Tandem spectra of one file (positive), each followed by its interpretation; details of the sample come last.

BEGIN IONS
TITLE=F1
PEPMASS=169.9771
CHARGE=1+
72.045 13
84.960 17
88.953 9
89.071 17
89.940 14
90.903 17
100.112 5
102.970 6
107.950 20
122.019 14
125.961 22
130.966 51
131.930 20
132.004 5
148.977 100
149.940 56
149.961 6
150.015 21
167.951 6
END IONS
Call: Reads as inorganic or metal-containing ion. RT = 7 s

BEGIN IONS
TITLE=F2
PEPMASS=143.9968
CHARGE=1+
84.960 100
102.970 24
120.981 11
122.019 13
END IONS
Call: Reads as inorganic or metal-containing ion. RT = 7 s

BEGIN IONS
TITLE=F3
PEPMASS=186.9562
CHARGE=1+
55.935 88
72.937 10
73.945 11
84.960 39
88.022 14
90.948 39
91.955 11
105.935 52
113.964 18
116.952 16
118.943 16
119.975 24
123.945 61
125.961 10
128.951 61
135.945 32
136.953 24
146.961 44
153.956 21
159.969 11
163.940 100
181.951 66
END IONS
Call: Reads as inorganic or metal-containing ion. RT = 8 s

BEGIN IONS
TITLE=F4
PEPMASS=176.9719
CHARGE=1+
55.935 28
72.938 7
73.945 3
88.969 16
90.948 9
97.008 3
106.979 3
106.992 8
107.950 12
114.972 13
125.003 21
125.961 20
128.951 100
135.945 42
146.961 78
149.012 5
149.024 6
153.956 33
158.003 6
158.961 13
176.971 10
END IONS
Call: Reads as inorganic or metal-containing ion. RT = 8 s

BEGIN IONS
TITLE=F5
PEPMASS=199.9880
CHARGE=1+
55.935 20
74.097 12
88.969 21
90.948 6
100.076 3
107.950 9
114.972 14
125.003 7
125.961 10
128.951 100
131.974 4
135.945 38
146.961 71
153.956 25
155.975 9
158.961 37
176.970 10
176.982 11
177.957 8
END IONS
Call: Reads as inorganic or metal-containing ion. RT = 8 s

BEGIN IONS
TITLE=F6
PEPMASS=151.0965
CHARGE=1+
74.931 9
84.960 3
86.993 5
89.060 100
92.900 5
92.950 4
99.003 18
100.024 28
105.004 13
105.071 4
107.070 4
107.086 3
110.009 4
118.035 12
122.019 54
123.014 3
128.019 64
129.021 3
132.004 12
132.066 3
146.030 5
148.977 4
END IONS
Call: Likely formula C6H14O4 ([M+H]+, ion C6H15O4+). Some main peaks are unassigned, so the spectrum may be mixed. RT = 8 s

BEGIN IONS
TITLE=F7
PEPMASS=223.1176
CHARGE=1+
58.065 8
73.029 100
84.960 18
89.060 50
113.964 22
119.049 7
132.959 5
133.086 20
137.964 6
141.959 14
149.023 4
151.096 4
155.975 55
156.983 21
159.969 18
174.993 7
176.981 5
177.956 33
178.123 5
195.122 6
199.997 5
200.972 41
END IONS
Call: Likely formula C9H18O6 ([M+H]+, ion C9H19O6+). Some main peaks are unassigned, so the spectrum may be mixed. RT = 9 s

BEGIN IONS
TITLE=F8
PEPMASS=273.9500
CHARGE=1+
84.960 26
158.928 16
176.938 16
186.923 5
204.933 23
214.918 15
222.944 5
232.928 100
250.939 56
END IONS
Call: Reads as inorganic or metal-containing ion. RT = 9 s

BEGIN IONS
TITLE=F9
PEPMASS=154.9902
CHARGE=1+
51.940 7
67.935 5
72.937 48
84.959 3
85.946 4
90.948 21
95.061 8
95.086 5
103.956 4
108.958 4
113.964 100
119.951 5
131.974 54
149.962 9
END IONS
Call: Reads as inorganic or metal-containing ion. RT = 9 s

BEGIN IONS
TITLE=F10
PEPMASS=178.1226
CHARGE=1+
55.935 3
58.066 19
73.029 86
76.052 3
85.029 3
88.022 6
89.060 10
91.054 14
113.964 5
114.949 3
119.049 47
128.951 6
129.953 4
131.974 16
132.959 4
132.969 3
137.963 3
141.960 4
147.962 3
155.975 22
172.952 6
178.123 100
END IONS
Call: The ion is C11H16NO+. RT = 10 s

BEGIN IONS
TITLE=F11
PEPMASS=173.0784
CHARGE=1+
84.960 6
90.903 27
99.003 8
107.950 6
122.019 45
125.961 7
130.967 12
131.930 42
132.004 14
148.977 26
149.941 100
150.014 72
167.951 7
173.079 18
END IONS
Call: Ion formula probably C6H14NaO4+. This scan alone may not settle the call. Some main peaks are unassigned, so the spectrum may be mixed. RT = 12 s

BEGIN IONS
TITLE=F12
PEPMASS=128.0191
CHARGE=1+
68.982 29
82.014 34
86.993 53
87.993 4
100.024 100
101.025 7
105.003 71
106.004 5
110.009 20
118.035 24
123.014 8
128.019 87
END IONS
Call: Reads as magnesium adduct ion (MgC3H6NO3+). RT = 13 s

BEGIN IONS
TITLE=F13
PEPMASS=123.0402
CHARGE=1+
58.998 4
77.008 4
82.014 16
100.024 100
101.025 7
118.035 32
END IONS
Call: Reads as magnesium adduct ion (MgC4H7N2O+). RT = 13 s

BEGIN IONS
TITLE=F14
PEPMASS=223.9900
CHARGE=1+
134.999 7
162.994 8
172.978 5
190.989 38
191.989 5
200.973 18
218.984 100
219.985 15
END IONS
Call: Reads as metal adduct ion. RT = 13 s

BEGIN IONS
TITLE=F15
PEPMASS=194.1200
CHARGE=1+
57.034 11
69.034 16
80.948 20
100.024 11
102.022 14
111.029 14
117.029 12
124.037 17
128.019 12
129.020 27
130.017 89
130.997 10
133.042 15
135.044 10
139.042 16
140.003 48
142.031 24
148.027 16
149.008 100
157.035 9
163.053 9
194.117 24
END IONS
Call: Ion formula probably C11H16NO2+. Some main peaks are unassigned, so the spectrum may be mixed. RT = 14 s

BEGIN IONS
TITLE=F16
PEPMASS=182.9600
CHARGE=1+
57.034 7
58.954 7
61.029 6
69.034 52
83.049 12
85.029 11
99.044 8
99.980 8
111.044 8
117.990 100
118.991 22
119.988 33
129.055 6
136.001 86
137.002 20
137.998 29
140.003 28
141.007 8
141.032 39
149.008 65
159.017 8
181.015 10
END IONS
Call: Not annotated. RT = 14 s

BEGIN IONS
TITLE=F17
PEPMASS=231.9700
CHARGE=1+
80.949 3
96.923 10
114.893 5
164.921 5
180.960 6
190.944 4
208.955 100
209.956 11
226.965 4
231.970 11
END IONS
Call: Reads as inorganic or metal-containing ion. RT = 14 s

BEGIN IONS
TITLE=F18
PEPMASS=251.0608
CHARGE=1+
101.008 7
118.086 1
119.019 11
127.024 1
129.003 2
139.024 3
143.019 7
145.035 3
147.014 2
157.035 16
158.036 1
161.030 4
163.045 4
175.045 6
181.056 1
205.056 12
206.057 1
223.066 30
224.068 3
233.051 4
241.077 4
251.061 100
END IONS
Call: Neutral losses: H2O to 233.051, CO to 223.066, CH2O2 to 205.056, C5H8O4 to 119.019. RT = 15 s

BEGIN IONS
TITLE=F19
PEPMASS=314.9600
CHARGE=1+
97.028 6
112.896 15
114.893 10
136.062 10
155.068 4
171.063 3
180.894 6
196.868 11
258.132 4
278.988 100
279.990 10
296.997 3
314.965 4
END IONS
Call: Reads as inorganic or metal-containing ion. RT = 16 s

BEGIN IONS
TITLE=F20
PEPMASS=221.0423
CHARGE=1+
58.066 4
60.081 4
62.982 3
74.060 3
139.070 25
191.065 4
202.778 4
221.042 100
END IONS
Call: The ion is C6H14KO6+. Another ion of the same compound would help confirm this. RT = 16 s

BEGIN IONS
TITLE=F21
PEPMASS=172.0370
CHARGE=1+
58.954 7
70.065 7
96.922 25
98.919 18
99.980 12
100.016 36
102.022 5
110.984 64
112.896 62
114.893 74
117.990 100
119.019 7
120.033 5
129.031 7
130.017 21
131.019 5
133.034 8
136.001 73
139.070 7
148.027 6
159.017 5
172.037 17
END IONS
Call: The ion is C5H11KNO3+. Another ion of the same compound would help confirm this. Some main peaks are unassigned, so the spectrum may be mixed. RT = 17 s

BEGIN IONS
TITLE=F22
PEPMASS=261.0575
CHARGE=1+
80.948 2
96.922 1
112.896 2
155.068 2 C6H12NaO3+
156.071 1
157.073 2
169.011 3 C5H6NaO5+
171.063 2 C6H12NaO4+
172.066 3
173.068 8
201.037 4 C6H10NaO6+
223.066 2
229.032 37 C7H10NaO7+
230.036 1
242.035 2
243.029 7
243.048 5 C8H12NaO7+
261.058 100 C8H14NaO8+ (precursor)
END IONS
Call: Ion formula probably C8H14NaO8+. RT = 17 s

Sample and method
Source given for the study: environmental samples
Mass spectrometer: Q Exactive
Preparation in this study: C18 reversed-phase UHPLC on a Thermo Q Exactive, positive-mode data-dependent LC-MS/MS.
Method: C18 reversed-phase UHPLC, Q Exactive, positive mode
Data set: EMP 500 Metabolomics
Keywords: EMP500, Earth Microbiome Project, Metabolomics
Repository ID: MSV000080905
